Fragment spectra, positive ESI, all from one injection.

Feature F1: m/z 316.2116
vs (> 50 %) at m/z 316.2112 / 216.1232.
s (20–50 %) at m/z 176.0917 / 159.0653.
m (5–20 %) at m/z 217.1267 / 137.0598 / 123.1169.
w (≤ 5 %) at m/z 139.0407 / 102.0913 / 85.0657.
[M+H]+ of C16H29NO5; best candidate, uncertain: COC(=O)CCC(=O)OCCN1C(C)(C)CC(O)CC1(C)C. RT = 88 s.
Candidates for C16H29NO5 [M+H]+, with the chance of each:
- 64% COC(=O)CCC(=O)OCCN1C(C)(C)CC(O)CC1(C)C
- 6% C=C(CC(=O)OC)OOCCN1C(C)(C)CC(O)CC1(C)C
- 3% COC(=O)CCC(=O)OCCN1C(C)(C)CCC(O)C1(C)C
- 27% something else
Peak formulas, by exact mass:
- 85.0657 C5H9O+
- 102.0913 C5H12NO+
- 123.1169 C9H15+
- 137.0598 C8H9O2+
- 159.0653 C7H11O4+
- 176.0917 C7H14NO4+
- 216.1232 C10H18NO4+
- 316.2112 precursor

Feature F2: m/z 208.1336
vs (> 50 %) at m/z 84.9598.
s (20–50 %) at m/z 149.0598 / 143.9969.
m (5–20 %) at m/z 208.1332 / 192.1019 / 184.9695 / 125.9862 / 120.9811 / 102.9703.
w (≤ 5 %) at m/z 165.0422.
Best ion formula, uncertain: C12H18NO2+. Some main peaks are unassigned, so the spectrum may be mixed. RT = 89 s

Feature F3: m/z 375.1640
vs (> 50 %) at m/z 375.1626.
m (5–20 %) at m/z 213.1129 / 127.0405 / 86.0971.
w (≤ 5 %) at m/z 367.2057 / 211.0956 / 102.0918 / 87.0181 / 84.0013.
Fragments with one fitting formula: 102.0918 C5H12NO+, 86.0971 C5H12N+. Commonly read as 86.0971 (leucine or isoleucine immonium), though other structures fit. RT = 90 s

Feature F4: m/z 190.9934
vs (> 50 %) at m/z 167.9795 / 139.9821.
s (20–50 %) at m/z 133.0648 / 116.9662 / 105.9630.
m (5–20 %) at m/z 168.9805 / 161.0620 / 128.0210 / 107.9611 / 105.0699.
Reads as inorganic or metal-containing ion. RT = 90 s

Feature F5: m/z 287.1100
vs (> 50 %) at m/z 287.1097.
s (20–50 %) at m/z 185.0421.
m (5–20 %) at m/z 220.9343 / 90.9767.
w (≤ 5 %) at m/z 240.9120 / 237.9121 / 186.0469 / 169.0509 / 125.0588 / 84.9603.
C11H20NaO7+; most likely C11H20O7 as [M+Na]+. No structure assigned. This scan alone may not settle the call. RT = 90 s.
Peak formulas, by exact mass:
- 185.0421 C6H10NaO5+
- 287.1097 precursor

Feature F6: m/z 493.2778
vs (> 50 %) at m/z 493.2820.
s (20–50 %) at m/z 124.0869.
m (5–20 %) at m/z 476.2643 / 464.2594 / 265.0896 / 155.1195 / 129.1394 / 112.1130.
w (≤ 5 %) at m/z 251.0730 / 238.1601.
Fragments with one fitting formula: 129.1394 C7H17N2+, 124.0869 C6H10N3+, 112.1130 C7H14N+. RT = 90 s

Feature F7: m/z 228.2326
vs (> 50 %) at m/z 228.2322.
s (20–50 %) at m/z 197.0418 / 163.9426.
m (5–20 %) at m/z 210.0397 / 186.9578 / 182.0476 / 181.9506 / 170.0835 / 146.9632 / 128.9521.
Best ion formula, uncertain: C14H30NO+. This scan alone may not settle the call. RT = 91 s

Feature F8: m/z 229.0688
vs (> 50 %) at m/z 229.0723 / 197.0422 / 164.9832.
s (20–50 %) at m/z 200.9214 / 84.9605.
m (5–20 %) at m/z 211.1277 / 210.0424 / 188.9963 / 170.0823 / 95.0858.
Mass differences fit CH4O to 197.0422. RT = 91 s

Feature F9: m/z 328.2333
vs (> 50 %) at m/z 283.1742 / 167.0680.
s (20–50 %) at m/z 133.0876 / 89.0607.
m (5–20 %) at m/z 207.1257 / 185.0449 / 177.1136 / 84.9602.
Best ion formula, uncertain: C14H34NO7+. RT = 93 s

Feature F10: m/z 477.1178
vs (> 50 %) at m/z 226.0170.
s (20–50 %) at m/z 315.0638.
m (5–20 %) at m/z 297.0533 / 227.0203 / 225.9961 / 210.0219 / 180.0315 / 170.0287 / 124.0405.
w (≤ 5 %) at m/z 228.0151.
C18H25N2O11S+; most likely C18H24N2O11S as [M+H]+. No structure assigned. RT = 94 s.
Peak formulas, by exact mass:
- 170.0287 C3H8NO7+
- 210.0219 C9H8NO3S+
- 226.0170 C9H8NO4S+
- 228.0151 C8H6NO7+
- 297.0533 C12H13N2O5S+
- 315.0638 C12H15N2O6S+

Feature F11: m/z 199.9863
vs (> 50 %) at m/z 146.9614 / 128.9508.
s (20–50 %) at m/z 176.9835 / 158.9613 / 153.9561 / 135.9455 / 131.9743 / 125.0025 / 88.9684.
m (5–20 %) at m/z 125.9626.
Reads as inorganic or metal-containing ion. RT = 95 s

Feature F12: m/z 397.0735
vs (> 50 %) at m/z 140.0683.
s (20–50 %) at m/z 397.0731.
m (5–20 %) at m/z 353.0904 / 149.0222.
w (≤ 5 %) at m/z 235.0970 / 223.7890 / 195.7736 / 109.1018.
Best ion formula, uncertain: C15H18NaO11+. This scan alone may not settle the call. Some main peaks are unassigned, so the spectrum may be mixed. RT = 97 s

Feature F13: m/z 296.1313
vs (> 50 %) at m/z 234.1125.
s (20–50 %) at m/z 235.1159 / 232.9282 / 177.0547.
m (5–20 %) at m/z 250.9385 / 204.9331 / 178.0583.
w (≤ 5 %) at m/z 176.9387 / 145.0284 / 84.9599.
Formula candidates: C15H22NO3S+ (46% of fragment height). RT = 98 s

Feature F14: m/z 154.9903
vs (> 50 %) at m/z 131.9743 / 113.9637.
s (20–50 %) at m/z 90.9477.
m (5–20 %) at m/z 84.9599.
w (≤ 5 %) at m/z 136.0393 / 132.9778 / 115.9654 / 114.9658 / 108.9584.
Reads as inorganic or metal-containing ion. RT = 98 s

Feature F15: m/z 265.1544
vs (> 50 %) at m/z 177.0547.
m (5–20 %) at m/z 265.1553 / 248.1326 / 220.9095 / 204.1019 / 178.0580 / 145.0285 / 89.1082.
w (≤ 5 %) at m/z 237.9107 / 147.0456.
C14H21N2O3+; most likely C14H20N2O3 as [M+H]+. No structure assigned. This scan alone may not settle the call. RT = 98 s.
Candidates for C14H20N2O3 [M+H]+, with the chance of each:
- 17% 2-(5-aminopentanoylamino)-3-phenylpropanoic acid, NCCCCC(=O)NC(Cc1ccccc1)C(=O)O
- 83% something else
Peak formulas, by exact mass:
- 89.1082 C4H13N2+
- 145.0285 C9H5O2+
- 177.0547 C10H9O3+ loss of C4H12N2
- 204.1019 C12H14NO2+ loss of C2H7NO
- 265.1553 precursor

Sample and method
Sample origin: Zea mays
MS platform: Q-Exactive
Preparation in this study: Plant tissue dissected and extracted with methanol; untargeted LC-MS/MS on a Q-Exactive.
Material: corn plant tissue
Extract: methanol
Treatment: untreated control
Dataset: Corn-Bacillus Interaction V
Tags: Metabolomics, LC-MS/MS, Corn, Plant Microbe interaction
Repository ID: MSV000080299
